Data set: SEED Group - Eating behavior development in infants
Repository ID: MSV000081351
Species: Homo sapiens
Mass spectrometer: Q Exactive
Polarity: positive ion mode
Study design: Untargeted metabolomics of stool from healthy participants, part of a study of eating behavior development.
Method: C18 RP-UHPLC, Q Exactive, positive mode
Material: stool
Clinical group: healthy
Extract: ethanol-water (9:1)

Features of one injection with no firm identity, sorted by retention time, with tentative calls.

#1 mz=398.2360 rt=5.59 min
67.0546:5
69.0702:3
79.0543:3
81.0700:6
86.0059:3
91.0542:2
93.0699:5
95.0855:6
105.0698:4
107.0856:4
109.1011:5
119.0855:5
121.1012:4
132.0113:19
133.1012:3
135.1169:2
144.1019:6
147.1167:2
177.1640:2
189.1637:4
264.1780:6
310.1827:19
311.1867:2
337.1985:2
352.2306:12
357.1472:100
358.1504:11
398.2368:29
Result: Best ion formula, uncertain: C21H36NO4S+. Much of the strong signal is not assigned to this ion.

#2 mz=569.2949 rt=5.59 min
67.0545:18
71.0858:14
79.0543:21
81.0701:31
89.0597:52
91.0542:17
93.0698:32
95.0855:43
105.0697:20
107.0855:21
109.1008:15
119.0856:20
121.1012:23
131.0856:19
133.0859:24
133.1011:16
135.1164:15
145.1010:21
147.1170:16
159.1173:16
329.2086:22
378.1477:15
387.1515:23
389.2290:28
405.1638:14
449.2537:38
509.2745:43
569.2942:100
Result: Losses from the precursor: C2H4O2 to 509.2745. Small ions: 159.1173 C12H15+, 147.1170 C11H15+, 145.1010 C11H13+, 135.1164 C10H15+, 131.0856 C10H11+, 119.0856 C9H11+, 109.1008 C8H13+, 107.0855 C8H11+, 105.0697 C8H9+, 95.0855 C7H11+, 93.0698 C7H9+, 91.0542 C7H7+, 89.0597 C4H9O2+, 81.0701 C6H9+, 79.0543 C6H7+, 71.0858 C5H11+, 67.0545 C5H7+. Commonly read as 91.0542 (benzyl or tropylium), 89.0597 (polyethylene glycol unit), though other structures fit. Formula: undetermined. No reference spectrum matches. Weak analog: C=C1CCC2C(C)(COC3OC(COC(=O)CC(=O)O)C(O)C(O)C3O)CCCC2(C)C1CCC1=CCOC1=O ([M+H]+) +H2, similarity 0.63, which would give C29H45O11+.

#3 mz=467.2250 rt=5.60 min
69.0702:6 (C5H9+)
79.0543:6 (C6H7+)
81.0700:13 (C6H9+)
85.0285:17 (C4H5O2+)
91.0543:7 (C7H7+)
93.0698:10 (C7H9+)
95.0492:11 (C6H7O+)
95.0855:12 (C7H11+)
105.0698:10 (C8H9+)
107.0856:10 (C8H11+)
119.0855:8 (C9H11+)
121.1011:11
131.0856:11 (C10H11+)
135.1167:8 (C10H15+)
145.1013:10 (C11H13+)
147.1169:20 (C11H15+)
163.1482:8 (C12H19+)
187.1482:12 (C14H19+)
205.1587:31 (C14H21O+)
227.1408:6 (C14H20NaO+)
265.1794:10 (C16H25O3+)
287.1612:22 (C16H24NaO3+ loss of C6H12O6)
347.1831:44 (C18H28NaO5+ loss of C4H8O4)
395.2942:7
407.2037:63 (C20H32NaO7+ loss of C2H4O2)
420.1709:12
421.1699:7
467.2238:100 (C22H36NaO9+ (precursor))
Result: Ion C22H36NaO9+, likely [M+Na]+ of C22H36O9; structure open. (p = 0.86)

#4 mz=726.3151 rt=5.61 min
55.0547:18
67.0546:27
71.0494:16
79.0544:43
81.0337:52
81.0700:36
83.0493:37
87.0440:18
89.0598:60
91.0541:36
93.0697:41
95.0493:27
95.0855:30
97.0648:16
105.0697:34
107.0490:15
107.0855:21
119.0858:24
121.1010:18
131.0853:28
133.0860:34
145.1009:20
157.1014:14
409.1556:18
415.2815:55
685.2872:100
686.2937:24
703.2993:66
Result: Small ions: 157.1014 C12H13+, 145.1009 C11H13+, 131.0853 C10H11+, 119.0858 C9H11+, 107.0855 C8H11+, 105.0697 C8H9+, 97.0648 C6H9O+, 95.0855 C7H11+, 95.0493 C6H7O+, 93.0697 C7H9+, 91.0541 C7H7+, 89.0598 C4H9O2+, 87.0440 C4H7O2+, 83.0493 C5H7O+, 81.0700 C6H9+, 81.0337 C5H5O+, 79.0544 C6H7+, 71.0494 C4H7O+, 67.0546 C5H7+, 55.0547 C4H7+. Commonly read as 91.0541 (benzyl or tropylium), 89.0598 (polyethylene glycol unit), though other structures fit. Formula: undetermined. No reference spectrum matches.

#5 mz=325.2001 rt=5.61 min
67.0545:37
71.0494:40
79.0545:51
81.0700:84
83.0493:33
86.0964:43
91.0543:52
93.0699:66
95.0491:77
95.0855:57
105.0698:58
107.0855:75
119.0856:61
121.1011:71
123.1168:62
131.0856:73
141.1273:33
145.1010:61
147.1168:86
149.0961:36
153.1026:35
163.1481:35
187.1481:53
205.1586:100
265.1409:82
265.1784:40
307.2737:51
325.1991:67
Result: Losses from the precursor: C2H4O2 to 265.1784, C6H10O5 to 163.1481. Small ions: 163.1481 C12H19+, 153.1026 C8H13N2O+, 149.0961 C10H13O+, 147.1168 C11H15+, 145.1010 C11H13+, 141.1273 C9H17O+, 131.0856 C10H11+, 123.1168 C9H15+, 119.0856 C9H11+, 107.0855 C8H11+, 105.0698 C8H9+, 95.0855 C7H11+, 95.0491 C6H7O+, 93.0699 C7H9+, 91.0543 C7H7+, 86.0964 C5H12N+, 83.0493 C5H7O+, 81.0700 C6H9+, 79.0545 C6H7+, 71.0494 C4H7O+, 67.0545 C5H7+. Commonly read as 91.0543 (benzyl or tropylium), 86.0964 (leucine or isoleucine immonium), though other structures fit. Formula: undetermined. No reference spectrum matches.

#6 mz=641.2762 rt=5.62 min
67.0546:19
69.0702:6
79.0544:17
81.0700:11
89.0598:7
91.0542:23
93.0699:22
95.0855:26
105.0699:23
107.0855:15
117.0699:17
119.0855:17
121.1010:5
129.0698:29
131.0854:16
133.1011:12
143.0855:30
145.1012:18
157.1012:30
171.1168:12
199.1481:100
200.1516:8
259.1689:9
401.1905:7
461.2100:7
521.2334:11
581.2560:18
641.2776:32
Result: Losses from the precursor: C2H4O2 to 581.2560. Small ions: 171.1168 C13H15+, 157.1012 C12H13+, 145.1012 C11H13+, 143.0855 C11H11+, 131.0854 C10H11+, 129.0698 C10H9+, 119.0855 C9H11+, 117.0699 C9H9+, 107.0855 C8H11+, 105.0699 C8H9+, 95.0855 C7H11+, 93.0699 C7H9+, 91.0542 C7H7+, 89.0598 C4H9O2+, 81.0700 C6H9+, 79.0544 C6H7+, 69.0702 C5H9+, 67.0546 C5H7+. Commonly read as 91.0542 (benzyl or tropylium), though other structures fit. Formula candidates: C26H45N2O16+ (score 0.36, explains 100%); C31H45O14+ (score 0.16, explains 96%). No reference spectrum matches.

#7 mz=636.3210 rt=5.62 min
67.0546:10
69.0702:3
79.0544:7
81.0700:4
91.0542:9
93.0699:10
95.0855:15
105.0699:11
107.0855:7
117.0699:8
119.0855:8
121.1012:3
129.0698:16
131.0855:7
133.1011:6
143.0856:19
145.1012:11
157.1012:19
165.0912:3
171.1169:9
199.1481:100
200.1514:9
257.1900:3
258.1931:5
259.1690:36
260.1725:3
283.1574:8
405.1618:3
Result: Formula candidates: C29H50NO14+ (score 0.67, explains 96%). If right, neutral C29H46O14, [M+NH4]+. Under C29H50NO14+: fragment formulas: 259.1690 C17H23O2+, 199.1481 C15H19+, 171.1169 C13H15+, 157.1012 C12H13+, 145.1012 C11H13+, 143.0856 C11H11+, 131.0855 C10H11+, 129.0698 C10H9+, 119.0855 C9H11+, 117.0699 C9H9+, 107.0855 C8H11+, 105.0699 C8H9+, 95.0855 C7H11+, 93.0699 C7H9+, 91.0542 C7H7+, 81.0700 C6H9+, 79.0544 C6H7+, 67.0546 C5H7+. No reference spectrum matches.

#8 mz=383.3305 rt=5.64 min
69.0702:44 (C5H9+)
81.0700:54 (C6H9+)
83.0856:21 (C6H11+)
85.0285:63
85.0648:18 (C5H9O+)
93.0699:26 (C7H9+)
95.0855:52 (C7H11+)
105.0699:17 (C8H9+)
107.0855:36 (C8H11+)
109.1012:53 (C8H13+)
119.0855:20 (C9H11+)
121.1012:37
123.1167:27 (C9H15+)
133.1011:23
135.1167:27 (C10H15+)
147.1169:31 (C11H15+)
149.1326:23 (C11H17+)
159.1168:21 (C12H15+)
161.1326:29 (C12H17+)
163.1481:21 (C12H19+)
175.1482:17 (C13H19+)
187.1481:16 (C14H19+ loss of C13H24O)
201.1639:21 (C15H21+ loss of C12H22O)
203.1796:23 (C15H23+ loss of C12H20O)
215.1796:31 (C16H23+ loss of C11H20O)
255.2106:30 (C19H27+ loss of C8H16O)
325.2004:42
383.3328:100 (C27H43O+ (precursor))
Result: Composition C27H43O+; not identified further. (p = 0.99)

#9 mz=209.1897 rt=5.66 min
55.0547:26 (C4H7+ loss of C10H18O)
57.0703:17 (C4H9+ loss of C10H16O)
67.0546:23 (C5H7+ loss of C9H18O)
69.0702:100 (C5H9+ loss of C9H16O)
71.0494:7 (C4H7O+ loss of C10H18)
71.0858:9 (C5H11+ loss of C9H14O)
79.0544:13 (C6H7+ loss of C8H18O)
81.0700:44 (C6H9+ loss of C8H16O)
83.0856:43 (C6H11+ loss of C8H14O)
84.9598:18
85.0648:9 (C5H9O+ loss of C9H16)
93.0699:29 (C7H9+ loss of C7H16O)
95.0855:56 (C7H11+ loss of C7H14O)
97.0648:18 (C6H9O+ loss of C8H16)
97.1012:30 (C7H13+ loss of C7H12O)
99.0804:9 (C6H11O+ loss of C8H14)
107.0855:35 (C8H11+ loss of C6H14O)
109.1012:52 (C8H13+ loss of C6H12O)
111.0805:13 (C7H11O+ loss of C7H14)
111.1168:21 (C8H15+ loss of C6H10O)
121.1012:64
123.1169:15 (C9H15+ loss of C5H10O)
125.0960:8 (C8H13O+ loss of C6H12)
135.1168:67 (C10H15+ loss of C4H10O)
139.1120:7 (C9H15O+ loss of C5H10)
149.1326:31 (C11H17+ loss of C3H8O)
191.1794:96 (C14H23+ loss of H2O)
209.1900:77 (C14H25O+ (precursor))
Result: Ion C14H25O+, likely [M+H-H2O]+ of C14H26O2; structure open. Class: Fatty Acyls. (p = 0.89)

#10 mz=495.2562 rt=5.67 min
79.0543:5 (C6H7+)
81.0700:13 (C6H9+)
85.0648:5 (C5H9O+)
91.0542:5 (C7H7+)
93.0699:10 (C7H9+)
95.0855:12 (C7H11+)
105.0699:7 (C8H9+)
107.0855:7 (C8H11+)
109.1012:5 (C8H13+)
119.0855:14 (C9H11+)
121.1011:9
131.0856:6 (C10H11+)
133.1011:17
135.1167:6 (C10H15+)
145.1012:9 (C11H13+)
147.1168:8 (C11H15+)
159.1169:13 (C12H15+)
165.0910:8 (C10H13O2+)
173.1325:8 (C13H17+)
175.1482:27 (C13H19+)
215.1796:12 (C16H23+)
255.1720:4 (C16H24NaO+)
315.1927:25 (C18H28NaO3+ loss of C6H12O6)
375.2144:43 (C20H32NaO5+ loss of C4H8O4)
376.2177:4
435.2355:61 (C22H36NaO7+ loss of C2H4O2)
436.2391:5
495.2563:100 (C24H40NaO9+ (precursor))
Result: Ion C24H40NaO9+, likely [M+Na]+ of C24H40O9; structure open. (p = 0.79)

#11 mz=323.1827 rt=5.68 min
57.0704:4 (C4H9+)
67.0546:5 (C5H7+)
69.0702:4 (C5H9+)
81.0701:7 (C6H9+)
83.0856:5 (C6H11+)
84.9599:3
85.0649:6 (C5H9O+)
86.0965:4
93.0701:4 (C7H9+)
95.0856:7 (C7H11+)
97.1011:3 (C7H13+)
99.0804:3 (C6H11O+)
107.0855:4 (C8H11+)
109.1008:5 (C8H13+)
121.1009:5
123.1167:3 (C9H15+)
137.0597:7 (C8H9O2+ loss of C8H19NaO3)
155.0315:9 (C5H8NaO4+ loss of C11H20O)
163.1482:5 (C12H19+ loss of C4H9NaO5)
181.1587:21 (C12H21O+ loss of C4H7NaO4)
203.1411:3 (C12H20NaO+ loss of C4H8O4)
263.1614:58 (C14H24NaO3+ loss of C2H4O2)
264.1646:3
283.1575:8
301.1681:4
305.2093:5
309.0387:3
323.1827:100 (C16H28NaO5+ (precursor))
Result: Ion C16H28NaO5+, likely [M+Na]+ of C16H28O5; structure open. (p = 0.74)

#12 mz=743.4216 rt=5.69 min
55.0547:21 (C4H7+)
67.0547:28 (C5H7+)
71.0494:17 (C4H7O+)
79.0544:65 (C6H7+)
81.0336:76 (C5H5O+)
81.0699:39 (C6H9+)
83.0493:46 (C5H7O+)
87.0442:39 (C4H7O2+)
89.0598:98 (C4H9O2+)
91.0543:37 (C7H7+)
93.0698:35 (C7H9+)
95.0491:37 (C6H7O+)
95.0857:38 (C7H11+)
105.0698:41 (C8H9+)
107.0853:26 (C8H11+)
117.0700:19 (C9H9+)
119.0853:28 (C9H11+)
121.1012:21
129.0695:16 (C10H9+)
131.0854:33 (C10H11+)
133.0858:48
133.1014:21
145.1013:17 (C11H13+)
395.2245:56
413.2365:100 (C18H37O10+)
431.2469:43 (C18H39O11+)
447.3481:20 (C28H47O4+)
449.2585:39
Result: Ion C36H64NaO14+, likely [2M+Na]+ of C18H32O7; structure open. This ion alone may not settle the call. (p = 0.81)

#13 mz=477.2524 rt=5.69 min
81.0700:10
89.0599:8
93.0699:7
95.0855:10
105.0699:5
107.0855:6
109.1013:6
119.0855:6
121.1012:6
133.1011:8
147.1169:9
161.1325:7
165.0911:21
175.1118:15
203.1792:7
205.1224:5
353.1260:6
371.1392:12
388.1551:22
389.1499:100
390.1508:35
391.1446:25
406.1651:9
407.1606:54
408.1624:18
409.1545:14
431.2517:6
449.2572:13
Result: Losses from the precursor: CO to 449.2572. Small ions: 161.1325 C12H17+, 147.1169 C11H15+, 119.0855 C9H11+, 109.1013 C8H13+, 107.0855 C8H11+, 105.0699 C8H9+, 95.0855 C7H11+, 93.0699 C7H9+, 89.0599 C4H9O2+, 81.0700 C6H9+. Formula: undetermined. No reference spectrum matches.

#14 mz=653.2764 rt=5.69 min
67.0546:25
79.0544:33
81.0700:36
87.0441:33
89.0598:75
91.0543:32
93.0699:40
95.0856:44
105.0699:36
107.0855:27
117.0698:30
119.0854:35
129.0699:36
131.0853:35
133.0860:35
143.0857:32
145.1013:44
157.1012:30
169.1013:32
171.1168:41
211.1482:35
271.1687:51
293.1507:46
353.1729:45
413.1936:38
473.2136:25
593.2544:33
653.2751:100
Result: Losses from the precursor: C2H4O2 to 593.2544, C6H12O6 to 473.2136. Small ions: 171.1168 C13H15+, 169.1013 C13H13+, 157.1012 C12H13+, 145.1013 C11H13+, 143.0857 C11H11+, 131.0853 C10H11+, 129.0699 C10H9+, 119.0854 C9H11+, 117.0698 C9H9+, 107.0855 C8H11+, 105.0699 C8H9+, 95.0856 C7H11+, 93.0699 C7H9+, 91.0543 C7H7+, 89.0598 C4H9O2+, 87.0441 C4H7O2+, 81.0700 C6H9+, 79.0544 C6H7+, 67.0546 C5H7+. Commonly read as 91.0543 (benzyl or tropylium), 89.0598 (polyethylene glycol unit), though other structures fit. Formula candidates: C27H45N2O16+ (score 0.28, explains 100%); C25H50O17P+ (score 0.20, explains 100%); C30H46NaO14+ (score 0.08, explains 100%). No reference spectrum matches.

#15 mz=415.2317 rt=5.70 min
55.0547:5 (C4H7+)
67.0546:11 (C5H7+)
69.0702:10 (C5H9+)
79.0544:12 (C6H7+)
81.0700:29 (C6H9+)
85.0284:6 (C4H5O2+)
85.0649:6 (C5H9O+)
89.0597:35 (C4H9O2+)
91.0542:29 (C7H7+)
93.0699:23 (C7H9+)
95.0855:28 (C7H11+)
99.0804:5 (C6H11O+)
105.0699:30 (C8H9+)
107.0855:17 (C8H11+)
109.1012:12 (C8H13+)
119.0855:100 (C9H11+)
121.1011:12
133.0858:16
133.1012:43
135.1169:6 (C10H15+)
147.1169:22 (C11H15+)
161.1327:11 (C12H17+)
175.1482:77 (C13H19+)
176.1514:7
203.1426:6 (C14H19O+)
235.1690:5 (C15H23O2+ loss of C6H12O6)
255.2514:5
371.1387:5
Result: Ion C21H35O8+, likely [M+H]+ of C21H34O8; structure open. (p = 0.85).
Possible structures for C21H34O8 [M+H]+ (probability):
- CC(=O)OC(C)C=CC1=C(C)CC(OC2OC(CO)C(O)C(O)C2O)CC1(C)C (in silico) (11%)
- not listed (89%)

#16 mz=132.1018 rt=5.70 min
56.9652:5
60.0448:5 (C2H6NO+ loss of C4H8O)
69.0702:5 (C5H9+ loss of CH5NO2)
79.0180:9
86.0965:100 (C5H12N+ loss of CH2O2)
87.0997:3
88.0043:6
88.0231:41
89.0020:3
97.0095:3
97.0284:10
99.0032:2
122.0192:5
132.1018:2 (C6H14NO2+ (precursor))
Result: [M+H]+ of C6H13NO2; a weak lead is Leucine, CC(C)CC(N)C(=O)O or something close to it. Class: Carboxylic acids and derivatives. (p = 0.50).
Possible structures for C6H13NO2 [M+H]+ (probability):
- Leucine, CC(C)CC(N)C(=O)O (50%)
- Isoleucine, CCC(C)C(N)C(=O)O (8%)
- Norleucine, CCCCC(N)C(=O)O (3%)
- not listed (39%)

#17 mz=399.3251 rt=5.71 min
67.0546:13 (C5H7+)
69.0703:14 (C5H9+)
74.0603:18
81.0700:24 (C6H9+)
93.0699:10 (C7H9+)
95.0855:27 (C7H11+)
102.0550:21
105.0699:16 (C8H9+)
107.0855:14 (C8H11+)
109.1011:32 (C8H13+)
119.0856:31 (C9H11+)
120.0655:63
121.1011:11
123.1167:11 (C9H15+)
127.1115:12 (C8H15O+)
133.1012:15
147.1167:14 (C11H15+)
149.1325:11 (C11H17+)
159.1169:16 (C12H15+)
161.1325:29 (C12H17+)
197.0120:12
255.2109:20 (C19H27+ loss of C8H16O2)
297.2192:10
357.1472:93
358.1505:100
359.1452:20
381.3155:24 (C27H41O+ loss of H2O)
399.3263:38 (C27H43O2+ (precursor))
Result: Composition C27H43O2+; not identified further. Class: Steroids and steroid derivatives. (p = 0.99)

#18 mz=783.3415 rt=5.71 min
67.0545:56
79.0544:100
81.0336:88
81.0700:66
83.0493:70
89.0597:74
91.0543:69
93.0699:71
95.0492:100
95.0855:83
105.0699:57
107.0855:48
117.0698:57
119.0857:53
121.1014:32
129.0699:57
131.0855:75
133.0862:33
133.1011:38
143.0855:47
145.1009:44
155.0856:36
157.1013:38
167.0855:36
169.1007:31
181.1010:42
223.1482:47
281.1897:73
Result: Small ions: 169.1007 C13H13+, 157.1013 C12H13+, 155.0856 C12H11+, 145.1009 C11H13+, 143.0855 C11H11+, 131.0855 C10H11+, 129.0699 C10H9+, 119.0857 C9H11+, 117.0698 C9H9+, 107.0855 C8H11+, 105.0699 C8H9+, 95.0855 C7H11+, 95.0492 C6H7O+, 93.0699 C7H9+, 91.0543 C7H7+, 89.0597 C4H9O2+, 83.0493 C5H7O+, 81.0700 C6H9+, 81.0336 C5H5O+, 79.0544 C6H7+, 67.0545 C5H7+. Commonly read as 91.0543 (benzyl or tropylium), 89.0597 (polyethylene glycol unit), though other structures fit. Formula: undetermined. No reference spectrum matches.

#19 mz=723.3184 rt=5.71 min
67.0546:44 (C5H7+)
79.0544:61 (C6H7+)
81.0337:38 (C5H5O+)
81.0701:64 (C6H9+)
89.0597:54 (C4H9O2+)
91.0543:67 (C7H7+)
93.0699:54 (C7H9+)
95.0492:56 (C6H7O+)
95.0855:90 (C7H11+)
105.0699:61 (C8H9+)
107.0855:50 (C8H11+)
117.0699:66 (C9H9+)
119.0855:49 (C9H11+)
129.0698:57 (C10H9+)
131.0855:74 (C10H11+)
143.0855:44 (C11H11+)
145.1012:61 (C11H13+)
155.0855:56 (C12H11+)
157.1010:45 (C12H13+)
159.1171:42 (C12H15+)
169.1013:62 (C13H13+)
171.1169:37 (C13H15+)
197.1325:57 (C15H17+)
281.1895:100 (C20H25O+)
387.1517:81
388.1551:57
405.1626:40
723.3196:65 (C34H52NaO15+ (precursor))
Result: Ion C34H52NaO15+, likely [M+Na]+ of C34H52O15; structure open. This ion alone may not settle the call. (p = 0.89)
